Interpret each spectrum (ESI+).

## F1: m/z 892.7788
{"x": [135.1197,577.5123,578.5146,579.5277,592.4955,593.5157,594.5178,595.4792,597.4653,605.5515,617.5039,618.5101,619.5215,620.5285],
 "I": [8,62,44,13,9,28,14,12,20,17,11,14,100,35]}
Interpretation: Best ion formula, uncertain: C55H104NO7+. The selected precursor is its M+2 isotope peak. Observed at 469 s. Collision energy 20.

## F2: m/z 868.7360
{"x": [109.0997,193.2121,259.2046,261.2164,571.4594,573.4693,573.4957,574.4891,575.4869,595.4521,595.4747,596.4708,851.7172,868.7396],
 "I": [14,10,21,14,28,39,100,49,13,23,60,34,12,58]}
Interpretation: Composition C55H98NO6+; not identified further. Likely class: Glycerolipids. A better scan would help confirm this. Observed at 481 s. Collision energy 20.
Peak assignments: m/z 259.2046 C18H27O+; m/z 571.4594 C36H61NO4+•; m/z 595.4747 C39H63O4+; m/z 596.4708 C38H62NO4+; m/z 851.7172 C55H95O6+ (NH3 lost); m/z 868.7396 C55H98NO6+ precursor

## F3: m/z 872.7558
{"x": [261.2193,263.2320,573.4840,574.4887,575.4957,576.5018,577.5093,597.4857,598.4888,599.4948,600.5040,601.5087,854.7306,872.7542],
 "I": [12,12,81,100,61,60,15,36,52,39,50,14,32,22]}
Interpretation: Composition C55H100NO6+; not identified further. The selected precursor is its M+2 isotope peak. Observed at 488 s. Collision energy 20.

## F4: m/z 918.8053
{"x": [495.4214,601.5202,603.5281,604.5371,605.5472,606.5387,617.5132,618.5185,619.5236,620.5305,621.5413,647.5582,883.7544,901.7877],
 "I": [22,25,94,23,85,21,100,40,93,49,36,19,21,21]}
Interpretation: Best ion formula, uncertain: C57H108NO7+. Observed at 486 s. Collision energy 20.

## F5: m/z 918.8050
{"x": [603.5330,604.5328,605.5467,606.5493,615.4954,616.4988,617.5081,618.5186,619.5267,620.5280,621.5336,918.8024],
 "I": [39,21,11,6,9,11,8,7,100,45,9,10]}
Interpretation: Best ion formula, uncertain: C57H106NO7+. The selected precursor is its M+2 isotope peak. Observed at 473 s. Collision energy 20.

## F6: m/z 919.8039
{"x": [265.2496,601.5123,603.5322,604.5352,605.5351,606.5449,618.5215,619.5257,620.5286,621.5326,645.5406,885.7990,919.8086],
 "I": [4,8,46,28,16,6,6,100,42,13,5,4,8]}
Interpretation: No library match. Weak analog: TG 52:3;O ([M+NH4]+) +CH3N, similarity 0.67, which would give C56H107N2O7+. No formula scored well. Observed at 472 s. Collision energy 20.

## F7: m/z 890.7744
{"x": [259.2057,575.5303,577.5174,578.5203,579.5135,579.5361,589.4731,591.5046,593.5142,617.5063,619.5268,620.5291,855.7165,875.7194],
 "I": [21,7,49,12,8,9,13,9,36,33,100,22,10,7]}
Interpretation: Best ion formula, uncertain: C55H104NO7+. A better scan would help confirm this. Observed at 470 s. Collision energy 20.
Peak assignments: m/z 259.2057 C18H27O+; m/z 577.5174 C37H69O4+; m/z 579.5361 C37H71O4+; m/z 589.4731 C36H63NO5+•; m/z 593.5142 C37H69O5+; m/z 619.5268 C39H71O5+

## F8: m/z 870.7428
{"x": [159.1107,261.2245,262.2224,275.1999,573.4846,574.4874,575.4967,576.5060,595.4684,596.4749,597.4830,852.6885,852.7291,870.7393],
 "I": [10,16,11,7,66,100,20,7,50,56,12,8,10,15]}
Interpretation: Composition C55H98NO6+; not identified further. The selected precursor is its M+2 isotope peak. Observed at 478 s. Collision energy 20.

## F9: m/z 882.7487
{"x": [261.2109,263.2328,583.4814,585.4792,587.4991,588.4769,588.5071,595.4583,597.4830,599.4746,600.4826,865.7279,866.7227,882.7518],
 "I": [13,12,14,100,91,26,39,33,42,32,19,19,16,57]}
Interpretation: Composition C56H100NO6+; not identified further. A better scan would help confirm this. Observed at 487 s. Collision energy 20.

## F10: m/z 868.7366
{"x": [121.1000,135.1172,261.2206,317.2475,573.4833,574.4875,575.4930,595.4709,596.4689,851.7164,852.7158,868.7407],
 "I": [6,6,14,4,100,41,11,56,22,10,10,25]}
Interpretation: Composition C55H98NO6+; not identified further. A better scan would help confirm this. Observed at 478 s. Collision energy 20.

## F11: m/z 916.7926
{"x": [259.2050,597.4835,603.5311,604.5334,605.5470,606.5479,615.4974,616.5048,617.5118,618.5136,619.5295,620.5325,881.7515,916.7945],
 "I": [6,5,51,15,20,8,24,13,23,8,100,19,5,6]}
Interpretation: Best ion formula, uncertain: C57H106NO7+. Observed at 473 s. Collision energy 20.
Peak assignments: m/z 259.2050 C18H27O+; m/z 603.5311 C39H71O4+; m/z 605.5470 C39H73O4+; m/z 615.4974 C39H67O5+; m/z 616.5048 C39H68O5+•; m/z 617.5118 C39H69O5+; m/z 619.5295 C39H71O5+; m/z 916.7945 C57H106NO7+ precursor

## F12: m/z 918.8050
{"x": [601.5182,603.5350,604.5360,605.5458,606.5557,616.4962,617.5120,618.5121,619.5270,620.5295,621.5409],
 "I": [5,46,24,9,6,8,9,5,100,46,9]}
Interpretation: Best ion formula, uncertain: C57H106NO7+. Observed at 474 s. Collision energy 20.

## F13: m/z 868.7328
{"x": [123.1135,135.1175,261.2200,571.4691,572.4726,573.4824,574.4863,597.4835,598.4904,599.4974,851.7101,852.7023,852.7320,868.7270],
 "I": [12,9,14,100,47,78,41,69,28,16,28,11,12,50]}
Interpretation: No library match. No formula scored well. Neutral losses: NH3 to 851.7101. Fragments with one fitting formula: 135.1175 C10H15+. Observed at 470 s. Collision energy 20.

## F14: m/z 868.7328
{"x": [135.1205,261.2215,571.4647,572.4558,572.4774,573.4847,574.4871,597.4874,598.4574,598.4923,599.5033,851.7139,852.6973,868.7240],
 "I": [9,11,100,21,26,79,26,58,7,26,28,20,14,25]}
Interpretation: Composition C55H98NO6+; not identified further. Likely class: Glycerolipids. Observed at 469 s. Collision energy 20.
Peak assignments: m/z 261.2215 C18H29O+; m/z 572.4774 C37H64O4+•; m/z 573.4847 C37H65O4+; m/z 597.4874 C39H65O4+; m/z 599.5033 C39H67O4+; m/z 851.7139 C55H95O6+ (NH3 lost)

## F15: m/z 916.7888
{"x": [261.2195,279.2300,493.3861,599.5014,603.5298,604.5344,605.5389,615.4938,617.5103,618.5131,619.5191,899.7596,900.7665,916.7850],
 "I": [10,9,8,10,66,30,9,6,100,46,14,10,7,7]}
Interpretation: Best ion formula, uncertain: C57H106NO7+. Observed at 469 s. Collision energy 20.

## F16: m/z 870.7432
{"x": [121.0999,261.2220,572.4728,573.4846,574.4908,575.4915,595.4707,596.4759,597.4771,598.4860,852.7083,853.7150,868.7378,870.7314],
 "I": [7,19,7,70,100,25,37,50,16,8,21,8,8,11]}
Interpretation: Composition C55H98NO6+; not identified further. The selected precursor is its M+2 isotope peak. Observed at 474 s. Collision energy 20.

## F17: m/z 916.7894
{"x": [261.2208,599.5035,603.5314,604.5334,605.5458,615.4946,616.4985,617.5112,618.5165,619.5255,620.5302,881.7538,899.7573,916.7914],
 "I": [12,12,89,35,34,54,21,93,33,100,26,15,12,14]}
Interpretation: Composition C57H106NO7+; not identified further. Likely class: Glycerolipids. A better scan would help confirm this. Observed at 471 s. Collision energy 20.
Peak assignments: m/z 261.2208 C18H29O+; m/z 599.5035 C39H67O4+; m/z 603.5314 C39H71O4+; m/z 615.4946 C39H67O5+; m/z 617.5112 C39H69O5+; m/z 916.7914 C57H106NO7+ precursor

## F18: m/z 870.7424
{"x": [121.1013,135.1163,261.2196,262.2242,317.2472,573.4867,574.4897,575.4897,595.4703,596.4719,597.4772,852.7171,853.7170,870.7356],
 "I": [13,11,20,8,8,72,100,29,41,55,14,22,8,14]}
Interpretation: Composition C55H98NO6+; not identified further. The selected precursor is its M+2 isotope peak. Observed at 476 s. Collision energy 20.

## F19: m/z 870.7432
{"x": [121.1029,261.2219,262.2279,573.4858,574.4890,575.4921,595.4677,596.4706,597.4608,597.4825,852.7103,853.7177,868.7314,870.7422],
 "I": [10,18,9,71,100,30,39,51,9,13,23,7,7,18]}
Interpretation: Composition C55H98NO6+; not identified further. The selected precursor is its M+2 isotope peak. Observed at 475 s. Collision energy 20.

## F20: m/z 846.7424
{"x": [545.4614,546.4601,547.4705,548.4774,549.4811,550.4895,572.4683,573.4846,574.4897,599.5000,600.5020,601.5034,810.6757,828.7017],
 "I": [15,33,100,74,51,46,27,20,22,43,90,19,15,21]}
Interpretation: Composition C53H98NO6+; not identified further. Likely class: Glycerolipids. The selected precursor is its M+2 isotope peak. Observed at 487 s. Collision energy 20.

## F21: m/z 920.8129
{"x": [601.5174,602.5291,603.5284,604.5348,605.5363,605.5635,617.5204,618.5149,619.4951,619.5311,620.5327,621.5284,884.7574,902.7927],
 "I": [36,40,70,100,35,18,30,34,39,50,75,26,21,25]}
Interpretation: Best ion formula, uncertain: C57H108NO7+. The selected precursor is its M+2 isotope peak. Observed at 485 s. Collision energy 20.

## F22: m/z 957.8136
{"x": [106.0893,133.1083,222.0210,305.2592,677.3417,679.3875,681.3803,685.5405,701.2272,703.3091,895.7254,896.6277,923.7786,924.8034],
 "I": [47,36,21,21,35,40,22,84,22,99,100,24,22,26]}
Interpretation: Composition C59H109N2O7+; not identified further. Another ion of the same compound would help confirm this. Some main peaks are unassigned, so the spectrum may be mixed. Observed at 471 s. Collision energy 20.

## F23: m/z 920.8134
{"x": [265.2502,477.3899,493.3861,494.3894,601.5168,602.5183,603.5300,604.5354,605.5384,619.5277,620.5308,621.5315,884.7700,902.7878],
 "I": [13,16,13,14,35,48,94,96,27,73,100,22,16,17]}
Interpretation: Best ion formula, uncertain: C57H108NO7+. The selected precursor is its M+2 isotope peak. Observed at 482 s. Collision energy 20.

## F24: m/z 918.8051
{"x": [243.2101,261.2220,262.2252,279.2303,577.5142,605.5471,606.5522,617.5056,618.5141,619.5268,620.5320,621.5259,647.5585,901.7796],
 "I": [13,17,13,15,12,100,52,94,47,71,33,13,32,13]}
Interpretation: Composition C57H108NO7+; not identified further. A better scan would help confirm this. Observed at 488 s. Collision energy 20.

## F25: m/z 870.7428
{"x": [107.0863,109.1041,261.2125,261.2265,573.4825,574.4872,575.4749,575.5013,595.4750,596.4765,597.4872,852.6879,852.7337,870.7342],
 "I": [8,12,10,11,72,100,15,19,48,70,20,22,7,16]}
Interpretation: Composition C55H98NO6+; not identified further. The selected precursor is its M+2 isotope peak. Observed at 479 s. Collision energy 20.

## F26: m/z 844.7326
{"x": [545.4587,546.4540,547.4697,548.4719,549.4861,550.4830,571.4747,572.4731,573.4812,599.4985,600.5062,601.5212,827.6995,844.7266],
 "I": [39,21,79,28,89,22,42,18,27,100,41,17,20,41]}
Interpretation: Composition C53H98NO6+; not identified further. Likely class: Glycerolipids. Observed at 488 s. Collision energy 20.
Peak assignments: m/z 545.4587 C35H61O4+; m/z 546.4540 C34H60NO4+; m/z 547.4697 C35H63O4+; m/z 549.4861 C35H65O4+; m/z 550.4830 C34H64NO4+; m/z 571.4747 C37H63O4+; m/z 601.5212 C39H69O4+

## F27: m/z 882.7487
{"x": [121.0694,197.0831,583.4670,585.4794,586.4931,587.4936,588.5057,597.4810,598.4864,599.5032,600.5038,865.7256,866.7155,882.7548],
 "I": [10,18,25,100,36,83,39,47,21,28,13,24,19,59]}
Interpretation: Composition C56H100NO6+; not identified further. A better scan would help confirm this. Observed at 486 s. Collision energy 20.

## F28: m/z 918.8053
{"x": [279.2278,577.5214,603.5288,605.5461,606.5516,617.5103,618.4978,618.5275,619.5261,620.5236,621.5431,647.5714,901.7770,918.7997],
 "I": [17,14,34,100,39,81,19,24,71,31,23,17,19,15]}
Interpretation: Composition C57H108NO7+; not identified further. Likely class: Glycerolipids. Observed at 487 s. Collision energy 20.
Peak assignments: m/z 577.5214 C37H69O4+; m/z 617.5103 C39H69O5+; m/z 618.5275 C35H72NO7+; m/z 619.5261 C39H71O5+; m/z 620.5236 C38H70NO5+; m/z 621.5431 C39H73O5+

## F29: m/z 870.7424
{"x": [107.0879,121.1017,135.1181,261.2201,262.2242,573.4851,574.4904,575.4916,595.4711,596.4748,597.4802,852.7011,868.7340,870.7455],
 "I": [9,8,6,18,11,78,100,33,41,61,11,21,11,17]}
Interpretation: Composition C55H98NO6+; not identified further. The selected precursor is its M+2 isotope peak. Observed at 476 s. Collision energy 20.

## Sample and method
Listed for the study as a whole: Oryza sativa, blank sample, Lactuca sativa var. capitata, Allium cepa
Mass spectrometer: Waters Xevo G2 Q-Tof
Run details: cultivar: Kurofune edamame; tissue: seed; organism: Glycine max
Data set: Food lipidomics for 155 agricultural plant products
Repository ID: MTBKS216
